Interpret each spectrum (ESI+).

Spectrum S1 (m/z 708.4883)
[57.0707,38] C4H9+
[87.0446,24] C4H7O2+
[89.0602,100] C4H9O2+
[107.0705,2]
[117.0911,2]
[121.0649,12] C8H9O+
[131.0703,11] C6H11O3+
[133.0860,88] C6H13O3+
[147.0804,9] C10H11O+
[149.0958,3]
[163.1116,3]
[165.0910,14] C10H13O2+
[167.1073,3]
[175.0968,7] C8H15O4+
[177.1121,27] C8H17O4+
[191.1065,5] C12H15O2+
[193.1220,2]
[209.1171,5] C12H17O3+
[211.1324,3]
[219.1227,2]
[221.1376,4] C10H21O5+
[233.1899,29] C16H25O+
[235.1331,4]
[259.2059,5] C18H27O+
[275.2372,3]
[277.2161,53] C18H29O2+
[279.1586,2]
[303.2311,3]
[321.2425,8] C20H33O3+
[495.2658,14]
[551.3280,14]
[579.3349,3]
[607.3903,13]
[663.4537,7]
[691.4628,7] C36H67O12+ loss of NH3
[708.4846,7] C36H70NO12+ precursor
Result: Tentatively Octoxynol-11, CC(C)(C)CC(C)(C)c1ccc(OCCOCCOCCOCCOCCOCCOCCOCCOCCOCCOCCO)cc1 (C36H66O12, [M+NH4]+). Retention time: 8.1 min.
Ranked candidates for C36H66O12 [M+NH4]+: Octoxynol-11, CC(C)(C)CC(C)(C)c1ccc(OCCOCCOCCOCCOCCOCCOCCOCCOCCOCCOCCO)cc1: 0.57; CCCCCCCCc1ccc(OCCOCCOCCOCCOCCOCCOCCOCCOCCOCCOCCO)cc1: 0.08; not listed: 0.35

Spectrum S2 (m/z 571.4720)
[55.0550,18] C4H7+
[57.0707,15] C4H9+
[67.0549,17] C5H7+
[69.0706,34] C5H9+
[71.0499,2] C4H7O+
[71.0862,12] C5H11+
[79.0548,16] C6H7+
[81.0704,26] C6H9+
[83.0861,43] C6H11+
[85.1017,5] C6H13+
[91.0547,6] C7H7+
[93.0704,25] C7H9+
[95.0860,23] C7H11+
[97.1016,39] C7H13+
[105.0701,7] C8H9+
[107.0858,16] C8H11+
[109.1014,13] C8H13+
[111.1171,17] C8H15+
[119.0857,9] C9H11+
[121.1013,24] C9H13+
[123.1169,3] C9H15+
[125.1326,4] C9H17+
[131.0856,7] C10H11+
[133.1013,8] C10H13+
[135.1169,16] C10H15+
[145.1012,6] C11H13+
[147.1171,6] C11H15+
[149.1326,7] C11H17+
[159.1176,5] C12H15+
[161.1328,5] C12H17+
[163.1483,3] C12H19+
[173.1328,6] C13H17+
[175.1480,2] C13H19+
[261.2215,8] C18H29O+
[317.2472,3] C21H33O2+
[571.4717,100] C37H63O4+ precursor
Result: Tentative composition C37H63O4+. Retention time: 7.6 min.

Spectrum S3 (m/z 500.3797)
[57.0343,8] C3H5O+
[59.0499,100] C3H7O+
[99.0808,4]
[101.0966,3]
[115.0756,5] C6H11O2+
[117.0912,68] C6H13O2+
[135.1017,1]
[175.1329,27] C9H19O3+
[233.1747,8] C12H25O4+
[251.1863,1]
[291.2166,1]
[309.2263,1]
[483.3506,2]
Result: Likely PPG (8), CC(O)COC(C)COC(C)COC(C)COC(C)COC(C)COC(C)COC(C)CO (C24H50O9, [M+NH4]+). Likely class: Organooxygen compounds. Retention time: 6.6 min.
Ranked candidates for C24H50O9 [M+NH4]+: PPG (8), CC(O)COC(C)COC(C)COC(C)COC(C)COC(C)COC(C)COC(C)CO: 0.72; CC(O)COC(C)COC(C)COC(C)COCC(C)OCC(C)OCC(C)OCC(C)O: 0.06; not listed: 0.22

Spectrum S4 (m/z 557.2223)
[60.0285,2]
[69.0568,2]
[90.0691,2]
[98.9844,2]
[99.0567,3]
[155.0105,4]
[195.0629,9] C8H12NaO4+
[213.0739,6] C8H14NaO5+
[258.1482,2]
[265.1844,2]
[281.0998,25] C12H18NaO6+
[299.1102,18] C12H20NaO7+
[337.9218,5]
[367.1367,16] C16H24NaO8+ loss of C8H14O5
[385.1452,15]
[453.1731,14] C20H30NaO10+ loss of C4H8O3
[471.1844,12]
[528.0470,3]
[557.2205,100] C24H38NaO13+ precursor
Result: Likely CC(O)CC(=O)OC(C)CC(=O)OC(C)CC(=O)OC(C)CC(=O)OC(C)CC(=O)OC(C)CC(=O)O (C24H38O13, [M+Na]+). Likely class: Carboxylic acids and derivatives. Retention time: 6.8 min.
Ranked candidates for C24H38O13 [M+Na]+: CC(O)CC(=O)OC(C)CC(=O)OC(C)CC(=O)OC(C)CC(=O)OC(C)CC(=O)OC(C)CC(=O)O: 0.78; not listed: 0.22

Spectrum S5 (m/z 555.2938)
[81.0707,5] C6H9+
[83.0497,3]
[83.0864,4] C6H11+
[85.0294,3]
[85.1020,4] C6H13+
[95.0863,7] C7H11+
[97.1020,5] C7H13+
[98.9767,3]
[98.9851,8] H4O4P+
[109.0290,5] C6H5O2+
[109.1020,6] C8H13+
[111.0449,6] C6H7O2+
[123.1175,4]
[137.1328,5] C10H17+
[153.0548,4] C8H9O3+
[155.0102,100] C3H8O5P+
[157.1017,3]
[158.9973,6]
[177.0075,3]
[219.0170,18]
[237.0286,4]
[239.2364,15] C16H31O+
[255.0621,3]
[279.0386,26]
[291.1623,5]
[313.2737,96] C19H37O3+
[313.3097,5] C20H41O2+
[317.0646,10] C9H18O10P+
[325.1311,3]
[329.0554,3]
[337.8849,3]
[337.9184,4]
[363.3045,5] C20H44O3P+ loss of C5H4O8
[393.2397,11] C19H38O6P+ loss of C6H10O5
[401.2900,7] C22H41O6+ loss of C3H7O5P
[535.2482,37]
Result: A weak lead: LPI 16:0, C25H49O12P, [M+H-H2O]+. Retention time: 6.6 min.

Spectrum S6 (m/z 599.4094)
[81.0704,3]
[93.0703,5] C7H9+
[95.0858,5] C7H11+
[105.0703,3]
[107.0859,3]
[109.1015,3]
[119.0855,6] C9H11+
[121.1014,7] C9H13+
[133.1012,4] C10H13+
[135.1169,3]
[145.1016,5] C11H13+
[147.0804,4] C10H11O+
[151.0758,5] C9H11O2+
[157.1011,4] C12H13+
[159.1168,4]
[161.1327,3]
[163.1120,7] C11H15O+
[165.0911,35] C10H13O2+
[171.1164,6] C13H15+
[181.1227,9] C11H17O2+
[183.1169,6] C14H15+
[185.1323,5] C14H17+
[203.1430,16] C14H19O+
[207.1384,4]
[211.1483,4]
[221.1536,100] C14H21O2+
[247.1692,15] C16H23O2+
[287.2009,10] C19H27O2+
[299.2004,5] C20H27O2+
[313.2161,4] C21H29O2+
[365.2467,3]
[391.2632,8] C27H35O2+
[427.2844,6] C27H39O4+ loss of C13H16
[507.3475,10] C33H47O4+ loss of C7H8
[519.3444,3]
[599.4086,34] C40H55O4+ precursor
Result: Tentative composition C40H55O4+. Retention time: 7.5 min.

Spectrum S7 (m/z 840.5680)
[73.0655,3]
[87.0446,34] C4H7O2+
[89.0602,100] C4H9O2+
[107.0705,2]
[117.0913,3]
[121.0650,11] C8H9O+
[131.0703,13] C6H11O3+
[133.0859,85] C6H13O3+
[135.0804,2]
[147.0803,8] C10H11O+
[149.0962,5] C10H13O+
[163.1118,3]
[165.0910,11] C10H13O2+
[167.1066,3]
[175.0966,7] C8H15O4+
[177.1122,24] C8H17O4+
[184.0731,6]
[191.1067,4] C12H15O2+
[193.1221,3]
[209.1179,4]
[211.1323,4]
[219.1230,2]
[221.1380,4]
[233.1898,30] C16H25O+
[235.1338,2]
[247.2056,2]
[255.1594,2]
[259.2050,7] C18H27O+
[275.2375,2]
[277.2161,44] C18H29O2+
[283.1744,2]
[303.2326,2]
[321.2419,6] C20H33O3+
[614.4878,5]
[823.5406,4]
[840.5662,8] C42H82NO15+ precursor
Result: C42H82NO15+; most likely C42H78O15 as [M+NH4]+. No structure assigned. Retention time: 8.1 min.
Ranked candidates for C42H78O15 [M+NH4]+: Triton X-100.14, CC(C)(C)CC(C)(C)c1ccc(OCCOCCOCCOCCOCCOCCOCCOCCOCCOCCOCCOCCOCCOCCO)cc1: 0.30; CCCCCCCCc1ccc(OCCOCCOCCOCCOCCOCCOCCOCCOCCOCCOCCOCCOCCOCCO)cc1: 0.15; not listed: 0.55

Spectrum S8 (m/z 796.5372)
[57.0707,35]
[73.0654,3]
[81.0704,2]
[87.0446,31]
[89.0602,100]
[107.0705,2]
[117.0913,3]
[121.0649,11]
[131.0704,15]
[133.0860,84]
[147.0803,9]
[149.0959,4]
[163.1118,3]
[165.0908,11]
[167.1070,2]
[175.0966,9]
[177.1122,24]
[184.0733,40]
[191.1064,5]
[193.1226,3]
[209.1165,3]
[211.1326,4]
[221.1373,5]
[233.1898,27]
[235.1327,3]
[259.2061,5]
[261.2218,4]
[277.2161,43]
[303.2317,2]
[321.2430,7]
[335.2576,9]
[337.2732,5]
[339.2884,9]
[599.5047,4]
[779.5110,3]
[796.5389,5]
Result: Fragments with one fitting formula: 131.0704 C6H11O3+, 121.0649 C8H9O+, 89.0602 C4H9O2+, 87.0446 C4H7O2+, 57.0707 C4H9+. Commonly read as 89.0602 (polyethylene glycol unit), though other structures fit. Retention time: 8.1 min.

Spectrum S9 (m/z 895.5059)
[69.0705,3]
[85.0289,4]
[97.0289,3]
[109.0289,3]
[115.0760,5] C6H11O2+
[127.0392,4]
[145.0497,2]
[147.1169,3]
[155.0703,35] C8H11O3+
[159.1173,3]
[173.0809,56] C8H13O4+
[253.1954,6] C19H25+
[255.2105,100] C19H27+
[271.2053,5] C19H27O+
[273.2212,54] C19H29O+
[281.1018,3]
[299.1132,10] C14H19O7+
[315.2332,3]
[317.1217,7]
[370.1136,3]
[399.3255,6] C27H43O2+
[417.3373,6] C27H45O3+
[439.8691,3]
[571.3288,11] C33H47O8+
[580.1326,3]
[589.3358,31] C33H49O9+
[842.6428,3]
Result: Tentative composition C47H75O16+. Retention time: 6.6 min.

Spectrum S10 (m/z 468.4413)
[57.0707,1]
[62.0608,7] C2H8NO+
[81.0703,1]
[84.0812,1]
[85.0654,2]
[102.0917,3] C5H12NO+
[123.1170,2] C9H15+
[128.1070,1]
[184.1696,1]
[311.2942,18] C20H39O2+ loss of C9H19NO
[328.3208,12] C20H42NO2+ loss of C9H16O
[368.3522,61] C23H46NO2+ loss of C6H12O
[394.3678,1]
[412.3781,2]
[468.4411,100] C29H58NO3+ precursor
Result: [M+H]+ of C29H57NO3; probably CCCCCCCCCCCCCCCCCC(=O)OCCN1C(C)(C)CC(O)CC1(C)C or a near isomer. Likely class: Fatty Acyls. Retention time: 7.7 min.
Ranked candidates for C29H57NO3 [M+H]+: CCCCCCCCCCCCCCCCCC(=O)OCCN1C(C)(C)CC(O)CC1(C)C: 0.71; not listed: 0.29

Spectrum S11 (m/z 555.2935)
[50.0498,2]
[57.0707,7] C4H9+
[59.0499,5] C3H7O+
[63.0625,2]
[71.0862,10] C5H11+
[81.0705,6] C6H9+
[83.0862,5] C6H11+
[83.9504,2]
[85.1020,4] C6H13+
[92.9052,2]
[95.0860,10] C7H11+
[98.9846,8] H4O4P+
[99.0446,4] C5H7O2+
[107.9457,3]
[109.0286,4]
[109.1014,5] C8H13+
[123.1167,4]
[131.0708,5] C6H11O3+
[155.0104,100] C3H8O5P+
[203.2539,2]
[239.2365,9] C16H31O+
[239.2937,3]
[313.2734,66] C19H37O3+
[317.0628,3]
[357.3286,3]
[393.2404,5] C19H38O6P+ loss of C6H10O5
[401.2902,5] C22H41O6+ loss of C3H7O5P
Result: A weak lead: LPI 16:0, C25H49O12P, [M+H-H2O]+. Retention time: 7.1 min.

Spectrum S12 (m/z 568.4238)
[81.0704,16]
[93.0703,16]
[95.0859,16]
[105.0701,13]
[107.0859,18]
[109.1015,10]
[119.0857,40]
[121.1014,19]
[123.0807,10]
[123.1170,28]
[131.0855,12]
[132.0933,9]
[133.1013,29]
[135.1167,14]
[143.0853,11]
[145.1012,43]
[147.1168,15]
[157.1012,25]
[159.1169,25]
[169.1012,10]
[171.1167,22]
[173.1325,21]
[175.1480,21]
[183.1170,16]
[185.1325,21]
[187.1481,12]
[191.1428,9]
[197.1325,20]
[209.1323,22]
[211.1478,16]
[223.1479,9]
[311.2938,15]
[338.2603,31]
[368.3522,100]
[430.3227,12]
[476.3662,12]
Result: Tentative formulas, best first: C32H58NO7+ 0.17. Fragments with one fitting formula: 173.1325 C13H17+, 171.1167 C13H15+, 169.1012 C13H13+, 159.1169 C12H15+, 157.1012 C12H13+, 147.1168 C11H15+, 145.1012 C11H13+, 143.0853 C11H11+, 135.1167 C10H15+, 133.1013 C10H13+, 131.0855 C10H11+, 123.1170 C9H15+, 123.0807 C8H11O+, 121.1014 C9H13+, 119.0857 C9H11+, 109.1015 C8H13+, 107.0859 C8H11+, 105.0701 C8H9+, 95.0859 C7H11+, 93.0703 C7H9+, 81.0704 C6H9+. Retention time: 7.8 min.

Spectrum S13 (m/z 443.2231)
[59.0499,2] C3H7O+
[151.8838,2]
[207.0989,4]
[348.0701,2]
[351.1749,3] C13H24N6NaO4+ loss of C3H8O3
[362.1747,2]
[381.1854,20] C14H26N6NaO5+ loss of C2H6O2
[383.2019,11] C14H28N6NaO5+ loss of C2H4O2
[413.2127,12] C15H30N6NaO6+ loss of CH2O
[443.2224,100] C16H32N6NaO7+ precursor
Result: Tentative composition C16H32N6NaO7+. Retention time: 6.6 min.

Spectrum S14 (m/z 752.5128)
[57.0707,37] C4H9+
[73.0654,3]
[87.0446,26] C4H7O2+
[89.0602,100] C4H9O2+
[107.0706,3]
[117.0910,3]
[121.0650,11] C8H9O+
[131.0704,11] C6H11O3+
[133.0860,85] C6H13O3+
[147.0803,9] C10H11O+
[149.0961,4] C10H13O+
[163.1113,3]
[165.0911,13] C10H13O2+
[167.1066,3]
[175.0965,7] C8H15O4+
[177.1121,26] C8H17O4+
[191.1064,4] C12H15O2+
[193.1227,2]
[209.1173,5] C12H17O3+
[211.1327,4]
[219.1223,2]
[221.1385,5] C10H21O5+
[233.1899,30] C16H25O+
[235.1328,3]
[236.1492,2]
[255.1586,2]
[259.2056,5] C18H27O+
[275.2365,2]
[277.2161,50] C18H29O2+
[283.1748,2]
[303.2316,3]
[321.2422,7] C20H33O3+
[474.3746,4]
[717.5103,2]
[734.5341,6]
[735.4891,4] C38H71O13+ loss of NH3
Result: Likely CC(C)(C)CC(C)(C)c1ccc(OCCOCCOCCOCCOCCOCCOCCOCCOCCOCCOCCOCCO)cc1 (C38H70O13, [M+NH4]+). Retention time: 8.1 min.
Ranked candidates for C38H70O13 [M+NH4]+: CC(C)(C)CC(C)(C)c1ccc(OCCOCCOCCOCCOCCOCCOCCOCCOCCOCCOCCOCCO)cc1: 0.74; CCCCCCCCc1ccc(OCCOCCOCCOCCOCCOCCOCCOCCOCCOCCOCCOCCO)cc1: 0.04; not listed: 0.22

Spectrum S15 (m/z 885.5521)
[69.0703,1]
[473.1964,1]
[519.2402,2]
[546.2265,1]
[547.2338,96] C33H31N4O4+
[575.2305,2]
[579.2603,13] C34H35N4O5+
[606.2473,24] C35H34N4O6+•
[607.2549,100] C35H35N4O6+
[857.5579,6] C54H73N4O5+ loss of CO
[885.5518,12] C55H73N4O6+ precursor
Result: [M+H]+ of C55H72N4O6; a weak lead is Pheophytin-b, C=Cc1c(C)c2cc3nc(c4c5[nH]c(cc6nc(cc1[nH]2)C(C=O)=C6CC)c(C)c5C(=O)C4C(=O)OC)C(CCC(=O)OCC=C(C)CCCC(C)CCCC(C)CCCC(C)C)C3C or something close to it. Likely class: Tetrapyrroles and derivatives. Retention time: 7.8 min.
Ranked candidates for C55H72N4O6 [M+H]+: Pheophytin-b, C=Cc1c(C)c2cc3nc(c4c5[nH]c(cc6nc(cc1[nH]2)C(C=O)=C6CC)c(C)c5C(=O)C4C(=O)OC)C(CCC(=O)OCC=C(C)CCCC(C)CCCC(C)CCCC(C)C)C3C: 0.67; not listed: 0.33

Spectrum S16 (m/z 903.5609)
[82.8836,1]
[89.0172,1]
[128.9839,2]
[336.2101,2]
[473.2350,6]
[487.2526,2]
[503.2427,8]
[515.2435,14]
[521.2573,4] C32H33N4O3+
[531.2381,5]
[533.2526,5]
[537.2511,20] C32H33N4O4+
[538.2575,21]
[546.2236,7] C30H32N3O7+
[547.2228,10] C34H31N2O5+
[551.2280,2]
[563.2299,3]
[564.2351,6]
[565.2438,51] C33H33N4O5+
[575.2662,31] C35H35N4O4+
[581.2759,7] C34H37N4O5+
[583.2645,2]
[591.2594,15] C35H35N4O5+
[592.2649,3]
[593.2635,5] C36H37N2O6+
[596.2656,2]
[606.2413,13]
[607.2525,37] C35H35N4O6+
[623.2470,5]
[623.6636,2]
[624.2555,41] C35H36N4O7+•
[625.2639,100] C35H37N4O7+
[656.8806,2]
[885.5508,18] C55H73N4O6+ loss of H2O
[903.5633,44] C55H75N4O7+ precursor
Result: [M+H]+ of C55H74N4O7; a weak lead is C=Cc1c(C)c2cc3nc(c4c5nc(cc6[nH]c(cc1[nH]2)c(C)c6CC)C(C)=C5C(=O)OC4(O)C(=O)OC)C(CCC(=O)OCC=C(C)CCCC(C)CCCC(C)CCCC(C)C)C3C or something close to it. Retention time: 8.0 min.
Ranked candidates for C55H74N4O7 [M+H]+: C=Cc1c(C)c2cc3nc(c4c5nc(cc6[nH]c(cc1[nH]2)c(C)c6CC)C(C)=C5C(=O)OC4(O)C(=O)OC)C(CCC(=O)OCC=C(C)CCCC(C)CCCC(C)CCCC(C)C)C3C: 0.59; not listed: 0.41

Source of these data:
Organism: Cordyline fruticosa
Instrument: Orbitrap Fusion
Setting: botanical garden, adult live plants
Material: leaf
Dataset: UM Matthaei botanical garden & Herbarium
